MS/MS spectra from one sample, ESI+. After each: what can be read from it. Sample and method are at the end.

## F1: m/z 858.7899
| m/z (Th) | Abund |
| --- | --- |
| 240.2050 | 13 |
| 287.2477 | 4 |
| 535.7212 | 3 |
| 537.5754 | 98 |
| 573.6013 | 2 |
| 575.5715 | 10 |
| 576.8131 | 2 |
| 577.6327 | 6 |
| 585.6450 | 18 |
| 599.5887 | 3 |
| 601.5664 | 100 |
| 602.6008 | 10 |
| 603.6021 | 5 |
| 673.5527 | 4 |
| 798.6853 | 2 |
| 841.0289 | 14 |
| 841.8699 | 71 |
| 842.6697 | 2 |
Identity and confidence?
Best ion formula, uncertain: C55H104NO5+. A better scan would help confirm this. Some main peaks are unassigned, so the spectrum may be mixed. Retention time: 4284 s.

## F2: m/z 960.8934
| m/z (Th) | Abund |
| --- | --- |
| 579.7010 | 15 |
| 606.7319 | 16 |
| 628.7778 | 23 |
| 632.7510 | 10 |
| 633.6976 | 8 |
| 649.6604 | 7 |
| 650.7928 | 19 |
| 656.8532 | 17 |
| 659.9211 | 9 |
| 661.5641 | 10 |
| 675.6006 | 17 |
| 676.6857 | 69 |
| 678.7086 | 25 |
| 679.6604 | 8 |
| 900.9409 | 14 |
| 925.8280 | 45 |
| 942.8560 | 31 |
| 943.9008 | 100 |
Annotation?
Best ion formula, uncertain: C61H118NO6+. Retention time: 4299 s.

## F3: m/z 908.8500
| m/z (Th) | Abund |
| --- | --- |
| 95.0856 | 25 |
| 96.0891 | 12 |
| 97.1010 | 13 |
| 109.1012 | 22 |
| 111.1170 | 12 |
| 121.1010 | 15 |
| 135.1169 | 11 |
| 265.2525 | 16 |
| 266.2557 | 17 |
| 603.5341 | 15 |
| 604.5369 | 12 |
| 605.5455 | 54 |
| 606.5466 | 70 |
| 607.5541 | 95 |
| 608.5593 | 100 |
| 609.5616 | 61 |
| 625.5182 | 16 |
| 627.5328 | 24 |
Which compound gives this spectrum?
Low-mass fragments fit 135.1169 C10H15+, 121.1010 C9H13+, 111.1170 C8H15+, 109.1012 C8H13+, 97.1010 C7H13+, 95.0856 C7H11+. No confident formula. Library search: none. Retention time: 4300 s.

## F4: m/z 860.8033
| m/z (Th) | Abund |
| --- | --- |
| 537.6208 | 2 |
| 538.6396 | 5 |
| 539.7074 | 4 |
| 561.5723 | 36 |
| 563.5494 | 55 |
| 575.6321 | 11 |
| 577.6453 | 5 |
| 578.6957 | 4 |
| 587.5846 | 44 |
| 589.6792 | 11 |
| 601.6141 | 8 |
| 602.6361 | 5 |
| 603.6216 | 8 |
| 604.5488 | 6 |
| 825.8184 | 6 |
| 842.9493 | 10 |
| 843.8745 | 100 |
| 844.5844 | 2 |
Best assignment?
Best ion formula, uncertain: C55H106NO5+. A better scan would help confirm this. Retention time: 4290 s.

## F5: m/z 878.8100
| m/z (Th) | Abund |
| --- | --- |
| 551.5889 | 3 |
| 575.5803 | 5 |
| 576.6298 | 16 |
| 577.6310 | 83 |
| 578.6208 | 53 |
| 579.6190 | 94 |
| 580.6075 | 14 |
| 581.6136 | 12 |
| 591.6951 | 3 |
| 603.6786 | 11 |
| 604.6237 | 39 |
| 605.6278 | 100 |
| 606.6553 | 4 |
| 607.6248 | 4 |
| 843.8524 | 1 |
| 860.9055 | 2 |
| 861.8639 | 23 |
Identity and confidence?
Best ion formula, uncertain: C55H106NO6+. The selected precursor is its M+2 isotope peak. Retention time: 4284 s.

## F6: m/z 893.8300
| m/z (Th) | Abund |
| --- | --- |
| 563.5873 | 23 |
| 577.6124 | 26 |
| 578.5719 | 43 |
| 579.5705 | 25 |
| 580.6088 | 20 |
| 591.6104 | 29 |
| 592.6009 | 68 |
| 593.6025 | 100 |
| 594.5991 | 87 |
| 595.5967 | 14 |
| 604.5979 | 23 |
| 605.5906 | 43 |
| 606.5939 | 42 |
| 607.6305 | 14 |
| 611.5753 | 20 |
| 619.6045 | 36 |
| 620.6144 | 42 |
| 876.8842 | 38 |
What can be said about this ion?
Best ion formula, uncertain: C55H109N2O6+. This ion alone may not settle the call. Retention time: 4288 s.

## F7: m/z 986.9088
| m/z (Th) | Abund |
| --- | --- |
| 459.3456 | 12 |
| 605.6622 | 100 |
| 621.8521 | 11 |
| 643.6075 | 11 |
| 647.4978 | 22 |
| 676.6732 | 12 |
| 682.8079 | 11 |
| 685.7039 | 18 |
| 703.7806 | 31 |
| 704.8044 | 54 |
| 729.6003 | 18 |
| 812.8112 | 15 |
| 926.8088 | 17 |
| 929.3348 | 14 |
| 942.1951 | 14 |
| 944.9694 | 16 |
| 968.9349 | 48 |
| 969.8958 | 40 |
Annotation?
The ion is C63H120NO6+. Retention time: 4299 s.

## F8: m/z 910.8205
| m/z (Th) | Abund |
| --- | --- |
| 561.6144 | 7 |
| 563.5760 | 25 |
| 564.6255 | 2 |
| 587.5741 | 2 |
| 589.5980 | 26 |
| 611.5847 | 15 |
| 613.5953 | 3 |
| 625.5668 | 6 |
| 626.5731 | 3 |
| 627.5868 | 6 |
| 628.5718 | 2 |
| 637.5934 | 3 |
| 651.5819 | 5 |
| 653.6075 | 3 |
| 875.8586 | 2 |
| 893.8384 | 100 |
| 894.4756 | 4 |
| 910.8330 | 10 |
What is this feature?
Best ion formula, uncertain: C59H108NO5+. A better scan would help confirm this. Retention time: 4282 s.

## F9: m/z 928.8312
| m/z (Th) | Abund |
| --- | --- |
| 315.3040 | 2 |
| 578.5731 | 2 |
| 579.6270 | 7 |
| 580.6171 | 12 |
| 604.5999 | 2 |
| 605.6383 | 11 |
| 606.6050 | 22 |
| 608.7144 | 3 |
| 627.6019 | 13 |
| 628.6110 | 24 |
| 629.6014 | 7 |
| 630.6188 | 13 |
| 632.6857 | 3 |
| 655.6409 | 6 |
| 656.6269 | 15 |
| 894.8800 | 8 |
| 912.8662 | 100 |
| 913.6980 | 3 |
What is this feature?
Best ion formula, uncertain: C59H110NO6+. Retention time: 4289 s.

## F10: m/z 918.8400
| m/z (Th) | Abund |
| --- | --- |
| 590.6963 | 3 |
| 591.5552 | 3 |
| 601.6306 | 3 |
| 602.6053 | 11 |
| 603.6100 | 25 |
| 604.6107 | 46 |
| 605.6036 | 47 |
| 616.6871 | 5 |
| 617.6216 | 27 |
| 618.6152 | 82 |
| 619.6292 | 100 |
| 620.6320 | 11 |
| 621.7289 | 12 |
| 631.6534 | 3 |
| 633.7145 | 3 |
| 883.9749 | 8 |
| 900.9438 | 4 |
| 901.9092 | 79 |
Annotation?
Best ion formula, uncertain: C58H110NO6+. The selected precursor is its M+2 isotope peak. Retention time: 4280 s.

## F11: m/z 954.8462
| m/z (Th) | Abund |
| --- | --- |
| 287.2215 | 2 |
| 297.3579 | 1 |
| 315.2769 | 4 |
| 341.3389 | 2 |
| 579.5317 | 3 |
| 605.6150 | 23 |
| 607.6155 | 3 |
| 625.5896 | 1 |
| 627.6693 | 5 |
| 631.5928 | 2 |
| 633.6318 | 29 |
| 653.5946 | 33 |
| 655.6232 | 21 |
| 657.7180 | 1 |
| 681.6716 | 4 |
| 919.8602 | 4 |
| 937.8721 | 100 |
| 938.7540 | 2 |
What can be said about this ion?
Best ion formula, uncertain: C61H112NO6+. A better scan would help confirm this. Retention time: 4297 s.

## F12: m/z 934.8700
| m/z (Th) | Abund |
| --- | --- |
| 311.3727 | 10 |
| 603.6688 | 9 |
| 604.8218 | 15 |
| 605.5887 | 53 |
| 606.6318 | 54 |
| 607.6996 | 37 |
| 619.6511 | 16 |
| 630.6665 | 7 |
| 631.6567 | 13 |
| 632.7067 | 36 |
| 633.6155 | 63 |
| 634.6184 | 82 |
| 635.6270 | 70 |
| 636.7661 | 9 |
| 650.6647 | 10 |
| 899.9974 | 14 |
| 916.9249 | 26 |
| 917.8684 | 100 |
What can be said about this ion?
Best ion formula, uncertain: C59H114NO6+. The selected precursor is its M+2 isotope peak. Retention time: 4305 s.

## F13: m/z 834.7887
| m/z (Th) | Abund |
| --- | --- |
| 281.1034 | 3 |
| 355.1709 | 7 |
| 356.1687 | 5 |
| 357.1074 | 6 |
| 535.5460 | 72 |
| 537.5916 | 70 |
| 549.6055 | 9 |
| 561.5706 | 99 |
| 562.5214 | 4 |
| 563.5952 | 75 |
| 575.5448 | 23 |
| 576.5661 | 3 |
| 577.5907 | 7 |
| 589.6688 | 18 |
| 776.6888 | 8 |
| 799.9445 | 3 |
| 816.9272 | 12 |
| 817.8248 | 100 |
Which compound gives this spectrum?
Best ion formula, uncertain: C53H104NO5+. Retention time: 4290 s.

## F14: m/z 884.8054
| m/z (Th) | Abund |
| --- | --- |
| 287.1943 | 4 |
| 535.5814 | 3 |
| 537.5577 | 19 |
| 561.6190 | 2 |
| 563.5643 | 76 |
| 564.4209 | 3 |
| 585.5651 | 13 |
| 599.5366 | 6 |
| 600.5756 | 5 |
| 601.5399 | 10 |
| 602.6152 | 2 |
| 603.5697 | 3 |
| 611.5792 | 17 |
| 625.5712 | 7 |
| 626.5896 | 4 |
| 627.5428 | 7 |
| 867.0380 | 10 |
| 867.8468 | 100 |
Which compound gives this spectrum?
Best ion formula, uncertain: C57H106NO5+. A better scan would help confirm this. Retention time: 4281 s.

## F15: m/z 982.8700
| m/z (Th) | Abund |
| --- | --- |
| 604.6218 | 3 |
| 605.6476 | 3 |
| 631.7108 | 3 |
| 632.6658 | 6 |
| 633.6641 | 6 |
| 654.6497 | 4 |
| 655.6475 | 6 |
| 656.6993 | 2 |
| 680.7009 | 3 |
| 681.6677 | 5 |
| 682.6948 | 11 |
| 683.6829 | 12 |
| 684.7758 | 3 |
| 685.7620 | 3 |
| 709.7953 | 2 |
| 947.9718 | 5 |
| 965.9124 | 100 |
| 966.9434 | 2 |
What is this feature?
Best ion formula, uncertain: C63H114NO6+. The selected precursor is its M+2 isotope peak. Retention time: 4287 s.

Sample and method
Species: Mus musculus
MS platform: LTQ Orbitrap Velos
Run details: material: lung; time: 7 days; method: lipidomics LC-MS/MS positive mode, LTQ Orbitrap Velos
Dataset: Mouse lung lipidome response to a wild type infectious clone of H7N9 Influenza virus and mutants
